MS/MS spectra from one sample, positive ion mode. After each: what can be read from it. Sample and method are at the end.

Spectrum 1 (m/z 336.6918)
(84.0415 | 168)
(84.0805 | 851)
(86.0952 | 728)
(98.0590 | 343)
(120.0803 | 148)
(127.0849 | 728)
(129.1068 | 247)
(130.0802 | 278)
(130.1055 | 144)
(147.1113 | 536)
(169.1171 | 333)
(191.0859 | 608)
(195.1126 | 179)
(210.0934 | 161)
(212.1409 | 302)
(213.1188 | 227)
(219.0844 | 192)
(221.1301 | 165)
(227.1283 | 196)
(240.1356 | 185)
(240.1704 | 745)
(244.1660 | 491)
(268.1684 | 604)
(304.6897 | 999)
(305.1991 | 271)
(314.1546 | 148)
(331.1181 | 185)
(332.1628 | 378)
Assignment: Small ions: 86.0952 C5H12N+, 84.0805 C5H10N+. Eluted at 36 s.

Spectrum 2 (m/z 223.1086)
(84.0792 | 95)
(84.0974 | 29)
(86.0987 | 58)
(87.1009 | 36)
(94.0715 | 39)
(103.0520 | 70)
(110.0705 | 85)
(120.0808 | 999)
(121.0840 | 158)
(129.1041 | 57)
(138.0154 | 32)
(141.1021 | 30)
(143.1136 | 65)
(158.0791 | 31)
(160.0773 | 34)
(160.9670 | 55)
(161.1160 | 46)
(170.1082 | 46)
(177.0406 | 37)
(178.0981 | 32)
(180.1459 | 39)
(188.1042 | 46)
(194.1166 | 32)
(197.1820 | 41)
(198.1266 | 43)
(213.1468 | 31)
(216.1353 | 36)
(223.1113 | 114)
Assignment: Ion C11H15N2O3+, likely [M+H]+ of C11H14N2O3; structure open. Class: Carboxylic acids and derivatives. Eluted at 38 s.
Peak assignments: 120.0808 C8H10N+; 84.0792 C5H10N+

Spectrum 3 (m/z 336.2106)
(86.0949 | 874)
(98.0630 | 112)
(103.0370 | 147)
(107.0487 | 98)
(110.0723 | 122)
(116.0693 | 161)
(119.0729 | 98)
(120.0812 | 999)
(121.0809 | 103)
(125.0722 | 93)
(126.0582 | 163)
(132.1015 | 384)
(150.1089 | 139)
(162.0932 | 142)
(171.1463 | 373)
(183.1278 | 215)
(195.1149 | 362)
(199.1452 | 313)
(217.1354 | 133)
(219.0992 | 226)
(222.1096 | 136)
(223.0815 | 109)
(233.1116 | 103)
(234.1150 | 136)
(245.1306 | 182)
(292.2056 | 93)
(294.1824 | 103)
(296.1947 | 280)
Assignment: Small ions: 125.0722 C6H9N2O+, 120.0812 C8H10N+, 116.0693 C5H10NO2+, 103.0370 C4H7O3+, 86.0949 C5H12N+. Ranked ion formulas (unconfirmed): C19H31NO2P+ (score 0.13, explains 60%). Eluted at 172 s.

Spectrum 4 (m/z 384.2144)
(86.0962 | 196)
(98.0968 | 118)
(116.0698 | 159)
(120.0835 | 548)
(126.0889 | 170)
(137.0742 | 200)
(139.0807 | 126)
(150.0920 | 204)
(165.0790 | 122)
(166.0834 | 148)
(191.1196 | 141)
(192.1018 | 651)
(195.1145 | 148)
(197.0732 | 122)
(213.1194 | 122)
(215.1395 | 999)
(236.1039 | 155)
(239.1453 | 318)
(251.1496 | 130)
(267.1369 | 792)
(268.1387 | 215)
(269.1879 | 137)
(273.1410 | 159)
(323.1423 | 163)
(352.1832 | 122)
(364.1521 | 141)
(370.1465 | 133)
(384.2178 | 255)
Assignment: Small ions: 116.0698 C5H10NO2+, 98.0968 C6H12N+, 86.0962 C5H12N+. Eluted at 177 s.

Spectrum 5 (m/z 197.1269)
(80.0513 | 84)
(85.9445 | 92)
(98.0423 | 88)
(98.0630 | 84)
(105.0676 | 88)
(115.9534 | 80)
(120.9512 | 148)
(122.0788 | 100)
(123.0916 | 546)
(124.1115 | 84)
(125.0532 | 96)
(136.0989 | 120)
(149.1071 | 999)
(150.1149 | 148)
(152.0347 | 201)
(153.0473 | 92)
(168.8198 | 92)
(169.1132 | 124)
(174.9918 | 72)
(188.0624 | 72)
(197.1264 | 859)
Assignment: Ion C10H17N2O2+, likely [M+H]+ of C10H16N2O2; structure open. This scan alone may not settle the call. Eluted at 186 s.
Peak assignments: 197.1264 C10H17N2O2+ (precursor); 149.1071 C9H13N2+ (CH4O2 lost); 124.1115 C8H14N+ (C2H3NO2 lost); 123.0916 C7H11N2+ (C3H6O2 lost)

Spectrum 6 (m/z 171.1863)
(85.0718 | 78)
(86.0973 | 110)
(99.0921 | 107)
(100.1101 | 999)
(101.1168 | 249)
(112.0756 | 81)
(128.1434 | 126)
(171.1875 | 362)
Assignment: Ion formula C10H23N2+; adduct and structure open. This scan alone may not settle the call. Some main peaks are unassigned, so the spectrum may be mixed. Eluted at 600 s.

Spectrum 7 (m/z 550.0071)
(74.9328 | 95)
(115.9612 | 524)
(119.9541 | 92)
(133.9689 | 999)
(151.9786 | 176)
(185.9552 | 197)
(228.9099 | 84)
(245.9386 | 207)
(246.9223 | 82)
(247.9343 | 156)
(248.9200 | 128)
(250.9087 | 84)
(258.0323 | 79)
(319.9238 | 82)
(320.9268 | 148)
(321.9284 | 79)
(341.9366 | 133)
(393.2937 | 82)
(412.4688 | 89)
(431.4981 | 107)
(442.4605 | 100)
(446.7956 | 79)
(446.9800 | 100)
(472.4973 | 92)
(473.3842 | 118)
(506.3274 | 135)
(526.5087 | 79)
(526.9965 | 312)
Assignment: Likely inorganic or metal-containing ion. This scan alone may not settle the call. Eluted at 774 s.

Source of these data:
Source: Enterococcus faecium
Mass spectrometer: maXis 4G
Study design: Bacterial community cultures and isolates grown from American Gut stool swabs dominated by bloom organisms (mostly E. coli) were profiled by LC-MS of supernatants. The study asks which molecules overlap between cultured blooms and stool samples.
Extract: solid-phase extraction, methanol eluate
Medium: tryptic soy broth
Material: culture supernatant
Dataset: AMG Bloom Attack
